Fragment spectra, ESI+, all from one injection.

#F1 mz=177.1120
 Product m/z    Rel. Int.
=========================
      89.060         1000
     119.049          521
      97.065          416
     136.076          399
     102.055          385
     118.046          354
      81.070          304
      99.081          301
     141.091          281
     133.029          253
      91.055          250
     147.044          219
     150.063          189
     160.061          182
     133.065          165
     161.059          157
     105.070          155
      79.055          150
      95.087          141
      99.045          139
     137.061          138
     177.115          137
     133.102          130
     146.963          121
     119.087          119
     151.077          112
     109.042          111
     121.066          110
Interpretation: The ion is C8H17O4+. RT = 1.0 min

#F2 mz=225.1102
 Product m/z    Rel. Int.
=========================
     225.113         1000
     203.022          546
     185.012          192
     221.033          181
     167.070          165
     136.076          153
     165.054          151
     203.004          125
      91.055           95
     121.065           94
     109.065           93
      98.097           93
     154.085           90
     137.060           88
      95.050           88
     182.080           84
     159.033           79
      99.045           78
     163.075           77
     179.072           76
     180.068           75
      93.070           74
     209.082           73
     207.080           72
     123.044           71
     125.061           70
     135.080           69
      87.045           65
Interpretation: Small ions: 99.045 C5H7O2+, 87.045 C4H7O2+. No formula scored well. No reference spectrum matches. RT = 0.8 min

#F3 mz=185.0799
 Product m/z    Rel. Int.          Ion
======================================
     151.075         1000
     123.081          774 C8H11O+ (CH2O3 lost)
     121.065          605 C8H9O+ (CH2O2 + H2O lost)
     125.060          497 C7H9O2+ (C2H4O2 lost)
     168.104          399
     109.065          394 C7H9O+ (C2H4O3 lost)
      97.065          388 C6H9O+ (C3H4O3 lost)
     139.075          378 C8H11O2+ (CH2O2 lost)
      81.070          364      C6H9+
      95.086          357 C7H11+ (C2H2O4 lost)
      93.070          355 C7H9+ (C2H4O4 lost)
     111.081          351 C7H11O+ (C2H2O3 lost)
     128.107          294
     149.060          288 C9H9O2+ (2 H2O lost)
     126.091          283
      85.065          261     C5H9O+
     107.086          253 C8H11+ (CH2O4 lost)
      79.055          248      C6H7+
     167.072          248
     185.083          221 C9H13O4+ precursor
     141.055          219 C7H9O3+ (C2H4O lost)
     153.054          212 C8H9O3+ (CH4O lost)
     105.070          203 C8H9+ (CH4O4 lost)
     125.096          200
     167.106          200
     140.072          196
     141.091          193 C8H13O2+ (CO2 lost)
      95.050          176 C6H7O+ (C3H6O3 lost)
Interpretation: Ion C9H13O4+, likely [M+H]+ of C9H12O4; structure open. This scan alone may not settle the call. Estimated probability 0.78. RT = 1.2 min.
Possible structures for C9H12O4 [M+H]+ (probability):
- Vanylglycol, COc1cc(C(O)CO)ccc1O 15%
- [5-(methoxymethyl)furan-2-yl]methyl acetate, COCc1ccc(COC(C)=O)o1 6%
- 2-(dimethoxymethyl)benzene-1,4-diol, COC(OC)c1cc(O)ccc1O 5%
- something else 74%

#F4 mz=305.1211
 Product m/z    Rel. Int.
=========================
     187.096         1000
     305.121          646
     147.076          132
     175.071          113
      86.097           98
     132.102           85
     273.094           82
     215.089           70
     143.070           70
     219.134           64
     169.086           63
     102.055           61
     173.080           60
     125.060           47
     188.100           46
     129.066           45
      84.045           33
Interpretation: Small ions: 147.076 C5H11N2O3+, 102.055 C4H8NO2+, 86.097 C5H12N+. No formula scored well. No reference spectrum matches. RT = 0.8 min

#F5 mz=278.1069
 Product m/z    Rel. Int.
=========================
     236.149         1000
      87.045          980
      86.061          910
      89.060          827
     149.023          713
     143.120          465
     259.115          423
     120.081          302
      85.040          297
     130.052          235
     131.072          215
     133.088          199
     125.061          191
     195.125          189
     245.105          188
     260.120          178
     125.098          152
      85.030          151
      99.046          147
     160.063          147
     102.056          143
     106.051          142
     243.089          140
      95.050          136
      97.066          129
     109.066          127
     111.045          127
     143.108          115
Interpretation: Small ions: 120.081 C8H10N+, 89.060 C4H9O2+, 87.045 C4H7O2+, 86.061 C4H8NO+, 85.040 C3H5N2O+. No formula scored well. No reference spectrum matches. RT = 1.0 min

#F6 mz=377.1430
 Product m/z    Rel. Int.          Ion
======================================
     333.152         1000 C13H26NaO8+ (CO2 lost)
     181.086          779  C10H13O3+
     305.157          731 C12H26NaO7+ (C2O3 lost)
     319.121          591
     199.096          428  C10H15O4+
     377.141          257 C14H26NaO10+ precursor
     334.155          207
     317.120          180
     306.161          103
     160.060           90
     182.092           57
     137.061           49
      86.098           41
     261.134           39
     333.115           38
     201.126           37
     121.066           37
     318.127           36
Interpretation: Ion C14H26NaO10+, likely [M+Na]+ of C14H26O10; structure open. Another ion of the same compound would help confirm this. Estimated probability 0.77. RT = 1.3 min

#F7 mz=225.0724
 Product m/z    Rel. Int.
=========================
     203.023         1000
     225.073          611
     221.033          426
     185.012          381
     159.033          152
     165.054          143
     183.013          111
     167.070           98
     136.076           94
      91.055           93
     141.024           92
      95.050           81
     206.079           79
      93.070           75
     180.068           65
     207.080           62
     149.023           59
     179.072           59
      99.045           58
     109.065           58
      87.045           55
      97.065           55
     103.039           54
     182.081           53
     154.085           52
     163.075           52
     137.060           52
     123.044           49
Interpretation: Small ions: 109.065 C7H9O+, 103.039 C4H7O3+, 99.045 C5H7O2+, 97.065 C6H9O+, 95.050 C6H7O+, 93.070 C7H9+, 87.045 C4H7O2+. No formula scored well. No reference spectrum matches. RT = 0.8 min

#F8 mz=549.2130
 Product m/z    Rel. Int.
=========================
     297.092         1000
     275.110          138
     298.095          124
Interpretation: No formula scored well. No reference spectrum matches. RT = 1.1 min

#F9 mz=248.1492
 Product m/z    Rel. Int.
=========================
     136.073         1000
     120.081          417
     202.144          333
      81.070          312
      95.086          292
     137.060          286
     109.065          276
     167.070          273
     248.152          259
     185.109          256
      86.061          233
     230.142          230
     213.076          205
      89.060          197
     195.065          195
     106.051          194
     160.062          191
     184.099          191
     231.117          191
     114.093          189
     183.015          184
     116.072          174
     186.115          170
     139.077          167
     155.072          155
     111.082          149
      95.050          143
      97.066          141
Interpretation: The ion is C11H22NO5+. RT = 1.2 min

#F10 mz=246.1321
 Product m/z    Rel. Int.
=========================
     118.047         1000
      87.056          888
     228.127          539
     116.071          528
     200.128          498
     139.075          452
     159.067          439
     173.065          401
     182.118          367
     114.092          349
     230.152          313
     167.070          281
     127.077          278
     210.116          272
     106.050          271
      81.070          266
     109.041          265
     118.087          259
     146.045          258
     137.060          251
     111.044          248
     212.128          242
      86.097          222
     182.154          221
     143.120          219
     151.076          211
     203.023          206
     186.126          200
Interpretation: Precursor loses CH2O2 to 200.128. Small ions: 118.087 C5H12NO2+, 116.071 C5H10NO2+, 114.092 C6H12NO+, 111.044 C6H7O2+, 106.050 C3H8NO3+, 87.056 C3H7N2O+, 86.097 C5H12N+, 81.070 C6H9+. No formula scored well. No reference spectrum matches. RT = 1.0 min

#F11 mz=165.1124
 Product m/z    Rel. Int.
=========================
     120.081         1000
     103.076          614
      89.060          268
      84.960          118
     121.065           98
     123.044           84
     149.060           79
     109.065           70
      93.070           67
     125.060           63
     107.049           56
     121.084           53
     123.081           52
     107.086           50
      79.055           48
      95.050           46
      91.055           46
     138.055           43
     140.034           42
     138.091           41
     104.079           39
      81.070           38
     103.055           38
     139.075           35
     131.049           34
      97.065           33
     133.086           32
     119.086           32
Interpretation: Small ions: 120.081 C8H10N+, 103.076 C5H11O2+, 89.060 C4H9O2+. No formula scored well. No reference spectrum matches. RT = 0.8 min

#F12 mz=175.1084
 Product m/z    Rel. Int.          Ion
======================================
     114.092         1000 C6H12NO+ (CH3NO2 lost)
      97.065          158 C6H9O+ (CH6N2O2 lost)
     141.091          120
     115.095           76
      87.045           58 C4H7O2+ (C3H8N2O lost)
Interpretation: Ion C7H15N2O3+, likely [M+H]+ of C7H14N2O3; structure open. Estimated probability 0.81. RT = 0.8 min

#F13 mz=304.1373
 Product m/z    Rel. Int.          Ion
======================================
     304.137         1000 C11H23NNaO7+ precursor
     116.071           91  C5H10NO2+
      97.005           71
     111.021           70
     273.094           49 C10H18NaO7+ (CH5N lost)
     200.164           45
     187.096           34   C9H15O4+
     151.039           34    C8H7O3+
     195.078           33
     132.029           31   C4H6NO4+
     261.131           26 C10H22NaO6+ (HNCO lost)
     260.149           24
     209.094           17
     114.055           17   C5H8NO2+
     246.134           17 C11H20NO5+ (H3NaO2 lost)
     243.121           16 C10H20NaO5+ (CH3NO2 lost)
     123.044           15    C7H7O2+
     240.122           13
      99.081           12    C6H11O+
      86.097           12    C5H12N+
      86.024           11   C3H4NO2+
     177.043           11
     201.171           10
     147.046           10
      99.046            9
     173.082            9   C8H13O4+
      88.041            9
     152.044            9
Interpretation: Ion formula probably C11H23NNaO7+. Another ion of the same compound would help confirm this. Estimated probability 0.59. RT = 1.3 min

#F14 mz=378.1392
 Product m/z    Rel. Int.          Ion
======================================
     199.060         1000   C9H11O5+
     155.070          638   C8H11O3+
     140.047          509   C7H8O3+•
     123.045          149
     200.063          141
     333.152          132
      89.060          116    C4H9O2+
     283.175          114
      85.029          111    C4H5O2+
     181.050           97    C9H9O4+
     305.157           92
     319.121           92
     141.052           76
      95.050           73
     133.087           72
     180.089           57
     306.166           56
     156.076           53
     334.159           51
     261.132           40
     145.050           39
      87.045           33
     114.092           31
     160.062           31
Interpretation: Likely Glucosyringic acid, COc1cc(C(=O)O)cc(OC)c1OC1OC(CO)C(O)C(O)C1O or a close isomer (C15H20O10, [M+NH4]+). Likely class: Tannins. This scan alone may not settle the call. Estimated probability 0.88. RT = 1.0 min.
Possible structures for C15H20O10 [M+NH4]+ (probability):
- Glucosyringic acid, COc1cc(C(=O)O)cc(OC)c1OC1OC(CO)C(O)C(O)C1O 32%
- Benzoic acid + 1O, 2MeO, O-Hex, COc1cc(C(=O)OC2OC(CO)C(O)C(O)C2O)cc(OC)c1O 16%
- something else 52%

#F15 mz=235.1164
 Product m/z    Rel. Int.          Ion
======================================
     103.039         1000    C4H7O3+
      87.045          810    C4H7O2+
      89.060          594    C4H9O2+
      86.061          330
     133.086          316
     131.070          305
     132.081          288
     121.086          210   C5H13O3+
     212.040          141
     178.089          130
      95.050          112
     103.077          111
     153.093          108
     207.126          103
     101.061           99
      99.045           99
     135.082           91
     120.082           85
     109.066           83
     190.125           76
     166.088           76
     121.067           75
      93.071           69      C7H9+
     190.051           67
     177.055           66
      83.050           66     C5H7O+
     105.071           64      C8H9+
     102.056           50
Interpretation: Ion formula probably C10H19O6+. The call may need more than this one scan. Estimated probability 0.68. RT = 1.1 min.
Possible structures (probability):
- O=C1COCCOCCOCCOCCO1 as [M+H]+ (in silico) 8%
- O=C(CO)OCCOCCOCCOCCO as [M+H-H2O]+ 3%
- something else 89%

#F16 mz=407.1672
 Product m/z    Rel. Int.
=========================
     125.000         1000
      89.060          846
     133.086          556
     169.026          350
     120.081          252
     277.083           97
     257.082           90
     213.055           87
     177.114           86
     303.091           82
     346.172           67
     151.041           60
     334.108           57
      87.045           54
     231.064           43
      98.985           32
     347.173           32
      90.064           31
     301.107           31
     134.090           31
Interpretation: Small ions: 120.081 C8H10N+, 89.060 C4H9O2+. No formula scored well. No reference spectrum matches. RT = 1.3 min

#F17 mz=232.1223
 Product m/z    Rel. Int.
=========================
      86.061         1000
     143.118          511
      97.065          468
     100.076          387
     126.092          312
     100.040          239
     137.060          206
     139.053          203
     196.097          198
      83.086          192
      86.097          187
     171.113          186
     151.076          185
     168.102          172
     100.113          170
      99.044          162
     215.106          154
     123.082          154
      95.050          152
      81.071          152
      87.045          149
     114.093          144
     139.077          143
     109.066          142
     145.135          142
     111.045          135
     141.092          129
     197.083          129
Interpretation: Small ions: 126.092 C7H12NO+, 100.113 C6H14N+, 100.076 C5H10NO+, 97.065 C6H9O+, 86.097 C5H12N+, 86.061 C4H8NO+, 83.086 C6H11+. No formula scored well. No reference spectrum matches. RT = 1.1 min

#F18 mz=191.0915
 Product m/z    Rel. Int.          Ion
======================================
     173.081         1000 C8H13O4+ (H2O lost)
     111.044          446 C6H7O2+ (C2H8O3 lost)
     101.060          410 C5H9O2+ (C3H6O3 lost)
     155.070          322 C8H11O3+ (2 H2O lost)
     129.055          233 C6H9O3+ (C2H6O2 lost)
      91.055          152      C7H7+
      83.050          132     C5H7O+
     174.084          130
     137.060          114 C8H9O2+ (3 H2O lost)
     118.065          114
     146.060           94
      81.070           83      C6H9+
     127.076           75 C7H11O2+ (CH2O2 + H2O lost)
     167.977           64
     100.112           56
     156.073           51
     147.065           50 C6H11O4+ (C2H4O lost)
     123.964           48
     145.086           43 C7H13O3+ (CH2O2 lost)
     133.065           41
     139.982           41
     109.065           37
     103.039           35
     112.048           34
      87.045           32
     116.966           30
Interpretation: Tentatively 6-(2-hydroxyethoxy)-6-oxohexanoic acid, O=C(O)CCCCC(=O)OCCO (C8H14O5, [M+H]+). Estimated probability 0.51. RT = 1.4 min.
Possible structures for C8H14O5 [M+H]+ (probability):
- 6-(2-hydroxyethoxy)-6-oxohexanoic acid, O=C(O)CCCCC(=O)OCCO 51%
- 5-(2-hydroxy-1,3-dioxolan-2-yl)pentanoic acid, O=C(O)CCCCC1(O)OCCO1 3%
- something else 46%

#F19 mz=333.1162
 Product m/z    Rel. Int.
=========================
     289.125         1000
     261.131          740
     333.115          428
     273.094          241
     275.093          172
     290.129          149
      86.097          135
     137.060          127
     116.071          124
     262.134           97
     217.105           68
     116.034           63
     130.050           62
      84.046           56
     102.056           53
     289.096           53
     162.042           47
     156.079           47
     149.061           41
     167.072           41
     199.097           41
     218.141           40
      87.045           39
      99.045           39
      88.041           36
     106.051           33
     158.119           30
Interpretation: Small ions: 130.050 C5H8NO3+, 116.071 C5H10NO2+, 116.034 C4H6NO3+, 86.097 C5H12N+. No formula scored well. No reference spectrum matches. RT = 0.8 min

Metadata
Listed for the study as a whole: Homo sapiens, environmental samples
Acquired on: Orbitrap (Q-Exactive)
Preparation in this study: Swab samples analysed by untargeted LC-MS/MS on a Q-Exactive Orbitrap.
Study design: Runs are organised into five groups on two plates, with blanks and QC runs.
Sample: material: swab
Accession: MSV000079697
